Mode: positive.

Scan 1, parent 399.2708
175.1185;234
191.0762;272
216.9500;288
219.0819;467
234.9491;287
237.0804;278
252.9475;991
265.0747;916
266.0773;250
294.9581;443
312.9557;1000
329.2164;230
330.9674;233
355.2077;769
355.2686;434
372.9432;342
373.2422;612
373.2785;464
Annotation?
No formula scored well. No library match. tR 366 s.

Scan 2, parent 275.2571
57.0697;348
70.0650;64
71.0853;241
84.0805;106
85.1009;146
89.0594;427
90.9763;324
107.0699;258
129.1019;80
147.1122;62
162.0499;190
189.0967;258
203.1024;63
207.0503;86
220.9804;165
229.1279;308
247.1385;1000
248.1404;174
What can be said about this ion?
Low-mass fragments fit 107.0699 C4H11O3+, 89.0594 C4H9O2+, 85.1009 C6H13+, 71.0853 C5H11+, 70.0650 C4H8N+, 57.0697 C4H9+. Possible markers: 89.0594 (polyethylene glycol unit). No formula scored well. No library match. tR 367 s.

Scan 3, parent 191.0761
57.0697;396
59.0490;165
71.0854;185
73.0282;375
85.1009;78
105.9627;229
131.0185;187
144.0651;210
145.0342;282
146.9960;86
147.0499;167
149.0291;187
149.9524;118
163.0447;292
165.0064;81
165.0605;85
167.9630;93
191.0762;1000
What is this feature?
Mass differences fit C2H4 to 163.0447, C3H6 to 149.0291, C2H6O to 145.0342. No formula scored well. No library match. tR 367 s.

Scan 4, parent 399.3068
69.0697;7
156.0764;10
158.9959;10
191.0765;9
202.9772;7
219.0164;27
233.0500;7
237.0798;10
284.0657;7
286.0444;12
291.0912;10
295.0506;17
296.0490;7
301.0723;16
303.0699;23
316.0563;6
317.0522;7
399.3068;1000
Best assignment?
Low-mass fragments fit 156.0764 C6H10N3O2+, 69.0697 C5H9+. No formula scored well. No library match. tR 370 s.

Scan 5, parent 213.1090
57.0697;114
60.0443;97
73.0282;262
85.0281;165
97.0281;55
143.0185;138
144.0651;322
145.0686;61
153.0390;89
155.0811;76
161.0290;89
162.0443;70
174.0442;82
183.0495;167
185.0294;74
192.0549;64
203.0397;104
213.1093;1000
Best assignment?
Low-mass fragments fit 155.0811 C7H11N2O2+, 144.0651 C6H10NO3+, 73.0282 C3H5O2+, 60.0443 C2H6NO+, 57.0697 C4H9+. No formula scored well. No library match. tR 370 s.

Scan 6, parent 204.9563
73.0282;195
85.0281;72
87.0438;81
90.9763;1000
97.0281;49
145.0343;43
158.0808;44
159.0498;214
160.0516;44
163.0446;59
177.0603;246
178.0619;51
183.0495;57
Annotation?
No formula scored well. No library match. tR 371 s.

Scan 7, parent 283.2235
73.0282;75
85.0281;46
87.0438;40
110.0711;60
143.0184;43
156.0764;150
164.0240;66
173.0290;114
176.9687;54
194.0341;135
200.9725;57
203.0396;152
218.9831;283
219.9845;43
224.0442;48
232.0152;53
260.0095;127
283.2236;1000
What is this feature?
Low-mass fragments fit 110.0711 C5H8N3+, 73.0282 C3H5O2+. Possible markers: 110.0711 (histidine immonium). No formula scored well. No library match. tR 372 s.

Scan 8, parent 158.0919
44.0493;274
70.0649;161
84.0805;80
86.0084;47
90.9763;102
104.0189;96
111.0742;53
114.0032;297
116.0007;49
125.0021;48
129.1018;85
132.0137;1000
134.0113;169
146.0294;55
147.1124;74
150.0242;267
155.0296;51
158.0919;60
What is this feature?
Low-mass fragments fit 84.0805 C5H10N+, 70.0649 C4H8N+, 44.0493 C2H6N+. Possible markers: 70.0649 (proline immonium). No formula scored well. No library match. tR 372 s.

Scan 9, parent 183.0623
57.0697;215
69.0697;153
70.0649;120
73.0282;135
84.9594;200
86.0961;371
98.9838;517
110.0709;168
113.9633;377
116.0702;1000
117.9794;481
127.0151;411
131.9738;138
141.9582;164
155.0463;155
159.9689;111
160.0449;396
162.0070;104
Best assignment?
Low-mass fragments fit 116.0702 C5H10NO2+, 110.0709 C5H8N3+, 73.0282 C3H5O2+, 69.0697 C5H9+, 57.0697 C4H9+. Possible markers: 110.0709 (histidine immonium). No formula scored well. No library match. tR 372 s.

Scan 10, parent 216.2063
70.0649;165 (C4H8N+)
72.0806;492 (C4H10N+)
84.0805;887 (C5H10N+)
88.0755;56 (C4H10NO+)
128.1066;143 (C7H14NO+)
129.1017;57 (C6H13N2O+)
130.0858;1000
145.1331;210 (C7H17N2O+)
154.1222;134
155.0698;83
170.1534;96 (C10H20NO+)
173.0805;87
189.0971;81
192.9768;140
199.1071;538
199.1799;591 (C11H23N2O+)
200.1276;82
216.2064;363 (precursor)
What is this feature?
Likely formula C11H25N3O ([M+H]+, ion C11H26N3O+). tR 372 s.

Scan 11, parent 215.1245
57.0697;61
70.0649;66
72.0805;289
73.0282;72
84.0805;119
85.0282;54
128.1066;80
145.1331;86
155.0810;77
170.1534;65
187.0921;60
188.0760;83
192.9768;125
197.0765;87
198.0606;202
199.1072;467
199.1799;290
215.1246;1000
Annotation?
Low-mass fragments fit 155.0810 C7H11N2O2+, 145.1331 C7H17N2O+, 84.0805 C5H10N+, 72.0805 C4H10N+, 70.0649 C4H8N+, 57.0697 C4H9+. Possible markers: 84.0805 (lysine or pipecolate immonium). No formula scored well. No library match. tR 373 s.

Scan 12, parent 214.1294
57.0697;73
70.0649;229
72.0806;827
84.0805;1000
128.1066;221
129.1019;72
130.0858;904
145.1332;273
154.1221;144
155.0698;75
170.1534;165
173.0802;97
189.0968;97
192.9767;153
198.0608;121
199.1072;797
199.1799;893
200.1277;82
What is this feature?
Low-mass fragments fit 155.0698 C8H11O3+, 154.1221 C9H16NO+, 145.1332 C7H17N2O+, 129.1019 C6H13N2O+, 84.0805 C5H10N+, 72.0806 C4H10N+, 70.0649 C4H8N+, 57.0697 C4H9+. Possible markers: 84.0805 (lysine or pipecolate immonium), 70.0649 (proline immonium). No formula scored well. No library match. tR 373 s.

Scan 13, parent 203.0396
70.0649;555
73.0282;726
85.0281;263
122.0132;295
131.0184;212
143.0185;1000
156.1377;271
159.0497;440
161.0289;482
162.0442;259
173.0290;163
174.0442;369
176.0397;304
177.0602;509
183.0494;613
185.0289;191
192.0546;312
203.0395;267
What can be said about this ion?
Mass differences fit H2O to 185.0289, C2H2O to 161.0289, CO2 to 159.0497, C2H4O2 to 143.0185. No formula scored well. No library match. tR 374 s.

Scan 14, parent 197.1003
45.0334;180 (C2H5O+)
46.0650;182 (C2H8N+)
57.0697;378 (C4H9+)
70.0650;174 (C4H8N+)
72.0806;167 (C4H10N+)
73.0282;479 (C3H5O2+)
84.0804;140 (C5H10N+)
89.0593;134 (C4H9O2+)
111.9544;266
130.0859;340
137.0680;316 (C5H10N2NaO+)
138.0521;538 (C5H9NNaO2+)
141.0906;168
155.9441;144
174.0606;157
179.0899;1000 (C6H12N4NaO+)
180.0739;308 (C6H11N3NaO2+)
197.1008;300 (precursor)
Which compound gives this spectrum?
Likely Arginine, NC(N)=NCCCC(N)C(=O)O (C6H14N4O2, [M+Na]+). tR 374 s.
Candidates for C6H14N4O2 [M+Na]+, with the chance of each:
Arginine, NC(N)=NCCCC(N)C(=O)O (77%)
other (23%)

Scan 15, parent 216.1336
70.0649;276 (C4H8N+)
72.0806;842 (C4H10N+)
84.0805;953 (C5H10N+)
128.1066;203 (C7H14NO+)
129.1019;95 (C6H13N2O+)
130.0858;1000 (C6H12NO2+)
145.1331;295 (C7H17N2O+)
154.1223;125
155.0697;81 (C8H11O3+)
170.1534;163
173.0803;107
181.0964;83 (C9H13N2O2+)
189.0969;100
192.9768;153
198.0606;82
199.1072;985 (C9H15N2O3+)
199.1799;963
216.1341;688 (precursor)
Best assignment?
Likely formula C9H17N3O3 ([M+H]+, ion C9H18N3O3+). tR 375 s.

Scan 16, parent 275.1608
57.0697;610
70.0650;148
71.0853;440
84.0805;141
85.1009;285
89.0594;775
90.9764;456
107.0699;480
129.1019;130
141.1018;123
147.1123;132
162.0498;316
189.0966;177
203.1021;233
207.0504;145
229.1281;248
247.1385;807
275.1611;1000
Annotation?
Low-mass fragments fit 147.1123 C6H15N2O2+, 141.1018 C7H13N2O+, 129.1019 C6H13N2O+, 107.0699 C4H11O3+, 89.0594 C4H9O2+, 85.1009 C6H13+, 84.0805 C5H10N+, 71.0853 C5H11+, 70.0650 C4H8N+, 57.0697 C4H9+. Possible markers: 89.0594 (polyethylene glycol unit), 84.0805 (lysine or pipecolate immonium), 70.0650 (proline immonium). No formula scored well. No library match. tR 375 s.

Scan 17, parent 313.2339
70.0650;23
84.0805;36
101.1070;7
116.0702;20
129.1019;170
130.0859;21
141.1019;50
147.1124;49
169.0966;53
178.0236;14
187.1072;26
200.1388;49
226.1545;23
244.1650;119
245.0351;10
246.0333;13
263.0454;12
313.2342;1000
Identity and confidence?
Low-mass fragments fit 84.0805 C5H10N+, 70.0650 C4H8N+. Possible markers: 84.0805 (lysine or pipecolate immonium). No formula scored well. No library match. tR 376 s.

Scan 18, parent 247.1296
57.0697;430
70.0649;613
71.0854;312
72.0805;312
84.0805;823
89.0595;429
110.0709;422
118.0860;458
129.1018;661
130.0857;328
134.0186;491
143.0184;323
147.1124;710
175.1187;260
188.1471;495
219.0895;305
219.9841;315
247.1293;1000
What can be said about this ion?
Low-mass fragments fit 147.1124 C6H15N2O2+, 130.0857 C6H12NO2+, 129.1018 C6H13N2O+, 118.0860 C5H12NO2+, 110.0709 C5H8N3+, 89.0595 C4H9O2+, 84.0805 C5H10N+, 72.0805 C4H10N+, 71.0854 C5H11+, 70.0649 C4H8N+, 57.0697 C4H9+. Possible markers: 110.0709 (histidine immonium), 89.0595 (polyethylene glycol unit), 84.0805 (lysine or pipecolate immonium). No formula scored well. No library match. tR 377 s.

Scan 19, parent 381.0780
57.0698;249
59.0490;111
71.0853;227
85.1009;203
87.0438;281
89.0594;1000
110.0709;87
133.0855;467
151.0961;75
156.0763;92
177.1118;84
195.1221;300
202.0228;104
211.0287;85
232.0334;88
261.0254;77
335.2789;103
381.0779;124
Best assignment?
Low-mass fragments fit 156.0763 C6H10N3O2+, 151.0961 C6H15O4+, 133.0855 C6H13O3+, 110.0709 C5H8N3+, 89.0594 C4H9O2+, 87.0438 C4H7O2+, 85.1009 C6H13+, 71.0853 C5H11+, 59.0490 C3H7O+, 57.0698 C4H9+. Possible markers: 133.0855 (polyethylene glycol unit), 89.0594 (polyethylene glycol unit). No formula scored well. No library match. tR 377 s.

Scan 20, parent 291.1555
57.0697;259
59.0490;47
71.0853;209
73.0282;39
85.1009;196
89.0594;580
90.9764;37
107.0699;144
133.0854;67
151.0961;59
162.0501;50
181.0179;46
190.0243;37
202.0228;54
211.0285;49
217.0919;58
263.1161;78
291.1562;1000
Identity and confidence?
Low-mass fragments fit 151.0961 C6H15O4+, 133.0854 C6H13O3+, 107.0699 C4H11O3+, 89.0594 C4H9O2+, 85.1009 C6H13+, 73.0282 C3H5O2+, 71.0853 C5H11+, 59.0490 C3H7O+, 57.0697 C4H9+. Possible markers: 89.0594 (polyethylene glycol unit). Ranked ion formulas (unconfirmed): C15H24NaO4+ 0.15. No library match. tR 378 s.

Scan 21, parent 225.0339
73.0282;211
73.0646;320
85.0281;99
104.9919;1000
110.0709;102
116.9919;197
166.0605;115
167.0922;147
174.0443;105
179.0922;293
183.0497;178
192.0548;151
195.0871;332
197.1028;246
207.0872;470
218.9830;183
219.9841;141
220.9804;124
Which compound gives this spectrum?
Low-mass fragments fit 85.0281 C4H5O2+, 73.0282 C3H5O2+. No formula scored well. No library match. tR 378 s.

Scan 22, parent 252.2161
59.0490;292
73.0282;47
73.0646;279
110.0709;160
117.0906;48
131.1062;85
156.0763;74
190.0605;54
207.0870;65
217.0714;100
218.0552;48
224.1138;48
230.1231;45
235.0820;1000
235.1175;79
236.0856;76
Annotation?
The ion is C12H30NO4+. This scan alone may not settle the call. Much of the strong signal is not assigned to this ion. tR 378 s.

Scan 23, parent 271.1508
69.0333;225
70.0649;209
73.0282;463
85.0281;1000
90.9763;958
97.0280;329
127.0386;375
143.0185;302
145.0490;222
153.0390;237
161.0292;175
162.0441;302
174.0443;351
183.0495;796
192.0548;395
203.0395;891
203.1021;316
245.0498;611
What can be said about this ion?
Low-mass fragments fit 73.0282 C3H5O2+, 70.0649 C4H8N+, 69.0333 C4H5O+. Possible markers: 70.0649 (proline immonium). No formula scored well. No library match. tR 379 s.

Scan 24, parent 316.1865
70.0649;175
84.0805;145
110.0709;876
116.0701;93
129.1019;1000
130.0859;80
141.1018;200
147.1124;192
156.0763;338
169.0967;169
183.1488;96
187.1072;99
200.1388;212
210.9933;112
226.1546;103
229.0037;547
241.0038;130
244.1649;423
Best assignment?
Low-mass fragments fit 169.0967 C8H13N2O2+, 156.0763 C6H10N3O2+, 147.1124 C6H15N2O2+, 141.1018 C7H13N2O+, 130.0859 C6H12NO2+, 129.1019 C6H13N2O+, 116.0701 C5H10NO2+, 110.0709 C5H8N3+, 84.0805 C5H10N+, 70.0649 C4H8N+. Possible markers: 110.0709 (histidine immonium), 70.0649 (proline immonium). No formula scored well. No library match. tR 380 s.

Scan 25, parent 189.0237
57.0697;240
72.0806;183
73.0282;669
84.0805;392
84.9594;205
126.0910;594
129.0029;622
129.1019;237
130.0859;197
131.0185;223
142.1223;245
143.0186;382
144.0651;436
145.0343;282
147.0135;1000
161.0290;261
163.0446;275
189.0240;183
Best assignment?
Mass differences fit C2H2O to 147.0135, CO2 to 145.0343, CH2O2 to 143.0186, C2H4O2 to 129.0029. No formula scored well. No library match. tR 380 s.

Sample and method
Source: Archangium primigenium
Instrument: Orbitrap Fusion
Method: Orbitrap Fusion
Dataset: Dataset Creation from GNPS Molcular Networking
Tags: Archangium
Repository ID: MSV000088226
